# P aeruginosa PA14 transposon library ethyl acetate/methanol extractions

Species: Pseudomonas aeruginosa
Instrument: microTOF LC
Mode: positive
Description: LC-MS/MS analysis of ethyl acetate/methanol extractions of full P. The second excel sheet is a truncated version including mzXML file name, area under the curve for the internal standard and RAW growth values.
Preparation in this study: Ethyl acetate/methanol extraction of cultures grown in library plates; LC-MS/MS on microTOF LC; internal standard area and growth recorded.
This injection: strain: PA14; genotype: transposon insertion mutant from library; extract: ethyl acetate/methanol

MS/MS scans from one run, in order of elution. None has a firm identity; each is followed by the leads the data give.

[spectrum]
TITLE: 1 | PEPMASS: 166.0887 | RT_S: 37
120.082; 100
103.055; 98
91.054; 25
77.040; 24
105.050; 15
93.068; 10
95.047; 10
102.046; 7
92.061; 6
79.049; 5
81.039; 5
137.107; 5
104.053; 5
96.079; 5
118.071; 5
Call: Tentatively Phenylalanine, NC(Cc1ccccc1)C(=O)O or a related isomer (C9H11NO2, [M+H]+). (p = 0.52).
Candidates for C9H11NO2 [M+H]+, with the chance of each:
  Phenylalanine, NC(Cc1ccccc1)C(=O)O 35%
  something else 65%
Fragment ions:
  m/z 120.082 C8H10N+ (CH2O2 lost)
  m/z 103.055 C8H7+ (CH5NO2 lost)
  m/z 96.079 C6H10N+ (C3H2O2 lost)
  m/z 91.054 C7H7+ (C2H5NO2 lost)
  m/z 77.040 C6H5+ (C3H7NO2 lost)

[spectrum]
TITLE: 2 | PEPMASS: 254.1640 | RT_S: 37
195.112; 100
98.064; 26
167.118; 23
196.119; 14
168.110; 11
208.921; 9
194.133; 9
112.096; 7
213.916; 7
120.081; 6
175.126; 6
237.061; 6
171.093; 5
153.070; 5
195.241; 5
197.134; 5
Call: C11H20N5O2+; most likely C11H19N5O2 as [M+H]+. No structure assigned. Class: Carboxylic acids and derivatives. This scan alone may not settle the call. (p = 0.86).
Candidates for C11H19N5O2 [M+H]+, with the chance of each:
  Verpacamide A, NC(N)=NCCCC1NC(=O)C2CCCN2C1=O 39%
  something else 61%
Fragment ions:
  m/z 196.119 C8H14N5O+ (C3H6O lost)
  m/z 195.112 C10H15N2O2+ (CH5N3 lost)
  m/z 167.118 C9H15N2O+ (C2H5N3O lost)
  m/z 120.081 C8H10N+

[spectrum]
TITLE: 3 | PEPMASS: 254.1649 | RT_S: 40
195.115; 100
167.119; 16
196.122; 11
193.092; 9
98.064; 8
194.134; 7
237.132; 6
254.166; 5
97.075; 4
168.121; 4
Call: Tentatively Verpacamide A, NC(N)=NCCCC1NC(=O)C2CCCN2C1=O or a related isomer (C11H19N5O2, [M+H]+). (p = 0.57).
Candidates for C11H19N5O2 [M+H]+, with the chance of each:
  Verpacamide A, NC(N)=NCCCC1NC(=O)C2CCCN2C1=O 57%
  something else 43%
Fragment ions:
  m/z 237.132 C11H17N4O2+ (NH3 lost)
  m/z 195.115 C10H15N2O2+ (CH5N3 lost)
  m/z 167.119 C9H15N2O+ (C2H5N3O lost)
  m/z 97.075 C5H9N2+

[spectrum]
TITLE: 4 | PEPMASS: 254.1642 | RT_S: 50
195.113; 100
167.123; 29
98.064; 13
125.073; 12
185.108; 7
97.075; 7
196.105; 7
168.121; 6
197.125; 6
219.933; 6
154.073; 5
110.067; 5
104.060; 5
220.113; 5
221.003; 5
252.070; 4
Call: Best ion formula, uncertain: C11H20N5O2+. This scan alone may not settle the call. (p = 0.62).
Candidates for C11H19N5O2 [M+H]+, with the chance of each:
  Verpacamide A, NC(N)=NCCCC1NC(=O)C2CCCN2C1=O 21%
  something else 79%
Fragment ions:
  m/z 195.113 C10H15N2O2+ (CH5N3 lost)
  m/z 154.073 C5H8N5O+
  m/z 97.075 C5H9N2+

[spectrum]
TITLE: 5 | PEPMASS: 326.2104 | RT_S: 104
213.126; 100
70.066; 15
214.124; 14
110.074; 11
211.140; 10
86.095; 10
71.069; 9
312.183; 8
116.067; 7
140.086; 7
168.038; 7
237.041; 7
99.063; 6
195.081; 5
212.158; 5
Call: Tentatively Ile-Pro-Pro, CCC(C)C(N)C(=O)N1CCCC1C(=O)N1CCCC1C(=O)O or a related isomer (C16H27N3O4, [M+H]+). (p = 0.51).
Candidates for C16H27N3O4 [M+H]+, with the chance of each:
  Ile-Pro-Pro, CCC(C)C(N)C(=O)N1CCCC1C(=O)N1CCCC1C(=O)O 34%
  Leu-Pro-Pro, CC(C)CC(N)C(=O)N1CCCC1C(=O)N1CCCC1C(=O)O 30%
  something else 36%
Fragment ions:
  m/z 214.124 C14H16NO+
  m/z 213.126 C15H17O+
  m/z 168.038 C6H6N3O3+
  m/z 86.095 C5H12N+
  m/z 70.066 C4H8N+

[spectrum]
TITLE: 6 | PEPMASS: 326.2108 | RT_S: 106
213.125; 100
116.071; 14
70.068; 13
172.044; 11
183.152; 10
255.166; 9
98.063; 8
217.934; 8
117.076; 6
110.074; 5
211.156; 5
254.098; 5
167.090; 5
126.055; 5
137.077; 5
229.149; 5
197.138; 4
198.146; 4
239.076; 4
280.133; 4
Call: Tentatively Ile-Pro-Pro, CCC(C)C(N)C(=O)N1CCCC1C(=O)N1CCCC1C(=O)O or a related isomer (C16H27N3O4, [M+H]+). This scan alone may not settle the call. (p = 0.51).
Candidates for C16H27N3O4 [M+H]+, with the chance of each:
  Ile-Pro-Pro, CCC(C)C(N)C(=O)N1CCCC1C(=O)N1CCCC1C(=O)O 31%
  Leu-Pro-Pro, CC(C)CC(N)C(=O)N1CCCC1C(=O)N1CCCC1C(=O)O 27%
  something else 42%
Fragment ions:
  m/z 126.055 C6H8NO2+
  m/z 116.071 C5H10NO2+

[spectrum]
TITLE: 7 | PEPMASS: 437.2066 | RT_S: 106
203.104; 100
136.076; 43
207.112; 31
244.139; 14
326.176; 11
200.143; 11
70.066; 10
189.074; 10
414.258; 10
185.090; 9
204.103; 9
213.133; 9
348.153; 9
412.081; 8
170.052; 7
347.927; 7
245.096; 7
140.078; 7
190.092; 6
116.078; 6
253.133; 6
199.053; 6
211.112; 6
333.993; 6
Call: Best ion formula, uncertain: C20H29N4O7+. (p = 0.51).
Fragment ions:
  m/z 348.153 C17H22N3O5+ (C3H7NO2 lost)
  m/z 253.133 C16H17N2O+
  m/z 245.096 C18H13O+
  m/z 213.133 C9H17N4O2+
  m/z 211.112 C15H15O+
  m/z 207.112 C11H15N2O2+
  m/z 204.103 C12H14NO2+
  m/z 203.104 C8H15N2O4+
  m/z 200.143 C14H18N+
  m/z 185.090 C8H13N2O3+
  m/z 136.076 C8H10NO+
  m/z 70.066 C4H8N+

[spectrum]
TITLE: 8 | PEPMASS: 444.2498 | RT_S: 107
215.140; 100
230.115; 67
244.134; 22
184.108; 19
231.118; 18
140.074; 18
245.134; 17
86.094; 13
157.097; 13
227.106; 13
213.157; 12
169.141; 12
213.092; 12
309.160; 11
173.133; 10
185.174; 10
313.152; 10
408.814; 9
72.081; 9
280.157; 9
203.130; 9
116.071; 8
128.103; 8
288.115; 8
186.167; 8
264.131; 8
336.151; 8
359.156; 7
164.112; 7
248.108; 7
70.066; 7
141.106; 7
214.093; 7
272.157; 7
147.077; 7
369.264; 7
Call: C19H34N5O7+; most likely C19H33N5O7 as [M+H]+. No structure assigned. This scan alone may not settle the call. (p = 0.84).
Candidates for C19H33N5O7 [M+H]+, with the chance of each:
  CC(C)C(NC(=O)C1CCCN1C(=O)C(NC(=O)C(N)CCC(N)=O)C(C)O)C(=O)O (in silico) 11%
  something else 89%
Fragment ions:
  m/z 359.156 C14H23N4O7+ (C5H11N lost)
  m/z 336.151 C11H22N5O7+
  m/z 244.134 C15H18NO2+
  m/z 230.115 C9H16N3O4+
  m/z 227.106 C15H15O2+
  m/z 215.140 C10H19N2O3+
  m/z 213.092 C14H13O2+
  m/z 185.174 C9H21N4+
  m/z 184.108 C8H14N3O2+
  m/z 173.133 C13H17+
  m/z 157.097 C7H13N2O2+
  m/z 147.077 C5H11N2O3+
  m/z 116.071 C5H10NO2+
  m/z 72.081 C4H10N+
  m/z 70.066 C4H8N+

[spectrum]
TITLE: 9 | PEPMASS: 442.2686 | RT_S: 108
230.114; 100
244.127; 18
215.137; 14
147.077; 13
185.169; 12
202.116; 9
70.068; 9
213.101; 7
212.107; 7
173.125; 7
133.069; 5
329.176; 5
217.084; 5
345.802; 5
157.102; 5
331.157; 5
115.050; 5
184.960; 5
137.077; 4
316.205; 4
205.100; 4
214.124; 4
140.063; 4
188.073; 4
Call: Best ion formula, uncertain: C20H36N5O6+. This scan alone may not settle the call. (p = 0.80).
Candidates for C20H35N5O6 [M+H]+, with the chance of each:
  CCC(C)C(N)C(=O)NC(C(=O)N1CCCC1C(=O)NC(CC(N)=O)C(=O)O)C(C)C (in silico) 7%
  CC(C)CC(N)C(=O)NC(C(=O)N1CCCC1C(=O)NC(CC(N)=O)C(=O)O)C(C)C (in silico) 3%
  something else 90%
Fragment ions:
  m/z 316.205 C18H26N3O2+
  m/z 230.114 C9H16N3O4+
  m/z 214.124 C14H16NO+
  m/z 213.101 C13H13N2O+
  m/z 212.107 C14H14NO+
  m/z 205.100 C16H13+
  m/z 202.116 C8H16N3O3+
  m/z 157.102 C12H13+
  m/z 147.077 C5H11N2O3+
  m/z 115.050 C4H7N2O2+

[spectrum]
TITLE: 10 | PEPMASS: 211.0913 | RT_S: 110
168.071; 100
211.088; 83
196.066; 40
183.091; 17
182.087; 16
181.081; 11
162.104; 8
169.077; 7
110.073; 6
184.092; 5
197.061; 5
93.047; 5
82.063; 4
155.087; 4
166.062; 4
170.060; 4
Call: Best ion formula, uncertain: C10H15N2OS+. This ion alone may not settle the call. (p = 0.80).
Fragment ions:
  m/z 211.088 C10H15N2OS+ (precursor)
  m/z 181.081 C9H13N2S+ (CH2O lost)
  m/z 155.087 C9H15S+ (CN2O lost)

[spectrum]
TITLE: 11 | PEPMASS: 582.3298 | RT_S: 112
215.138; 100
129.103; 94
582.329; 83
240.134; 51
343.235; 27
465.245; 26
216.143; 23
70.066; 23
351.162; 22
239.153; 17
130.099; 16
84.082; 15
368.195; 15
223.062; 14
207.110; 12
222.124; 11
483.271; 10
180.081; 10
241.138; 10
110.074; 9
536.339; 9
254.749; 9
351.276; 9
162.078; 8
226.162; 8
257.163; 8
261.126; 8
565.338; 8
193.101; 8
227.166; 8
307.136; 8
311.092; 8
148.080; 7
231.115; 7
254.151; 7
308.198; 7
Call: C26H44N7O8+; most likely C26H43N7O8 as [M+H]+. No structure assigned. Class: Polypeptides. This scan alone may not settle the call. (p = 0.90).
Fragment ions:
  m/z 582.329 C26H44N7O8+ (precursor)
  m/z 368.195 C16H26N5O5+
  m/z 254.151 C12H20N3O3+
  m/z 240.134 C11H18N3O3+
  m/z 227.166 C13H23O3+
  m/z 222.124 C11H16N3O2+
  m/z 215.138 C10H19N2O3+
  m/z 207.110 C6H15N4O4+
  m/z 193.101 C15H13+
  m/z 180.081 C13H10N+
  m/z 129.103 C6H13N2O+
  m/z 84.082 C5H10N+
  m/z 70.066 C4H8N+

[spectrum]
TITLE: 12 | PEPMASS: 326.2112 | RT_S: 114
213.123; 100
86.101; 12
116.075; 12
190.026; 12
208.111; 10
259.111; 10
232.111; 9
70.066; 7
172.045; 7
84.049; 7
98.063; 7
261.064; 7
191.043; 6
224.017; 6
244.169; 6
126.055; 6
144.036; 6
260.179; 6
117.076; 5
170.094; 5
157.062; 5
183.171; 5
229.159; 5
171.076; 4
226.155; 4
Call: C16H28N3O4+; most likely C16H27N3O4 as [M+H]+. No structure assigned. This scan alone may not settle the call. (p = 0.85).
Candidates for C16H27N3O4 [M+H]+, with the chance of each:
  Ile-Pro-Pro, CCC(C)C(N)C(=O)N1CCCC1C(=O)N1CCCC1C(=O)O 28%
  Leu-Pro-Pro, CC(C)CC(N)C(=O)N1CCCC1C(=O)N1CCCC1C(=O)O 24%
  something else 48%
Fragment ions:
  m/z 226.155 C11H20N3O2+
  m/z 213.123 C10H17N2O3+
  m/z 208.111 C15H14N+
  m/z 171.076 C7H11N2O3+
  m/z 157.062 C6H9N2O3+
  m/z 126.055 C6H8NO2+
  m/z 70.066 C4H8N+

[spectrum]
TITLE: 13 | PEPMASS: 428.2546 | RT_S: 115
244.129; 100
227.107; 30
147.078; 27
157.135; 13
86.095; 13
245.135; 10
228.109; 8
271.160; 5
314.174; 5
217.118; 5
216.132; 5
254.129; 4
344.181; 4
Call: Best ion formula, uncertain: C19H34N5O6+. (p = 0.62).
Candidates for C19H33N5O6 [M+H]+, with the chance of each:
  CCC(C)C(NC(=O)C(C)N)C(=O)N1CCCC1C(=O)NC(CCC(N)=O)C(=O)O (in silico) 9%
  CC(C)CC(NC(=O)C(C)N)C(=O)N1CCCC1C(=O)NC(CCC(N)=O)C(=O)O (in silico) 4%
  something else 87%
Fragment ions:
  m/z 344.181 C15H26N3O6+ (C4H8N2 lost)
  m/z 271.160 C8H23N4O6+
  m/z 244.129 C10H18N3O4+
  m/z 227.107 C15H15O2+
  m/z 217.118 C9H17N2O4+
  m/z 216.132 C9H18N3O3+
  m/z 157.135 C8H17N2O+
  m/z 86.095 C5H12N+

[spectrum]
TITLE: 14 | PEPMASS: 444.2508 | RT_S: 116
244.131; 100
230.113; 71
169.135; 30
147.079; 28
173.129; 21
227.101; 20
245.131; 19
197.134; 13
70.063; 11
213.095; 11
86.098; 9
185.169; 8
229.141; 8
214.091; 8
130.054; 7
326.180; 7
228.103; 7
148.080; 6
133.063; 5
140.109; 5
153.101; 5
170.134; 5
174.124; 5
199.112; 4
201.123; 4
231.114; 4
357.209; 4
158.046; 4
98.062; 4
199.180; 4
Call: Best ion formula, uncertain: C19H34N5O7+. This scan alone may not settle the call. (p = 0.53).
Fragment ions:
  m/z 357.209 C16H29N4O5+ (C3H5NO2 lost)
  m/z 326.180 C14H24N5O4+
  m/z 230.113 C9H16N3O4+
  m/z 229.141 C12H21O4+
  m/z 201.123 C9H17N2O3+
  m/z 199.180 C11H23N2O+
  m/z 199.112 C14H15O+
  m/z 197.134 C15H17+
  m/z 174.124 C7H16N3O2+
  m/z 173.129 C8H17N2O2+
  m/z 169.135 C9H17N2O+
  m/z 153.101 C8H13N2O+
  m/z 140.109 C8H14NO+
  m/z 86.098 C5H12N+

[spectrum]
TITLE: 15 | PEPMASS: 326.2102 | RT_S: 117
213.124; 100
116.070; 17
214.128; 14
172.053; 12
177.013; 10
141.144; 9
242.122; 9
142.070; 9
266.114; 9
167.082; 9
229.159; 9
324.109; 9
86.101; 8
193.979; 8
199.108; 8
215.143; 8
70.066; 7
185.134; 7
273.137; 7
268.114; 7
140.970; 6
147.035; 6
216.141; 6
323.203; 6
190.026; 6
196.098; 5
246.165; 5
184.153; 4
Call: C16H28N3O4+; most likely C16H27N3O4 as [M+H]+. No structure assigned. This scan alone may not settle the call. (p = 0.78).
Candidates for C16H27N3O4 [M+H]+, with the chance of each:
  Ile-Pro-Pro, CCC(C)C(N)C(=O)N1CCCC1C(=O)N1CCCC1C(=O)O 29%
  Leu-Pro-Pro, CC(C)CC(N)C(=O)N1CCCC1C(=O)N1CCCC1C(=O)O 28%
  something else 43%
Fragment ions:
  m/z 216.141 C14H18NO+
  m/z 215.143 C15H19O+
  m/z 213.124 C10H17N2O3+
  m/z 199.108 C9H15N2O3+
  m/z 196.098 C10H14NO3+
  m/z 185.134 C14H17+
  m/z 167.082 C8H11N2O2+
  m/z 116.070 C5H10NO2+
  m/z 70.066 C4H8N+

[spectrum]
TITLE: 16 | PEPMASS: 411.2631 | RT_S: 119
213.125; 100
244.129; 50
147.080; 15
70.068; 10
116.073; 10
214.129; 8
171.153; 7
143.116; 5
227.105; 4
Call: Tentatively CC(C)C(N)C(=O)NC(C(=O)N1CCCC1C(=O)N1CCCC1C(=O)O)C(C)C or a related isomer (C20H34N4O5, [M+H]+). (p = 0.68).
Candidates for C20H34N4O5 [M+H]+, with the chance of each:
  CC(C)C(N)C(=O)NC(C(=O)N1CCCC1C(=O)N1CCCC1C(=O)O)C(C)C 68%
  something else 32%
Fragment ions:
  m/z 244.129 C10H18N3O4+
  m/z 227.105 C10H15N2O4+
  m/z 147.080 C10H11O+
  m/z 143.116 C7H15N2O+
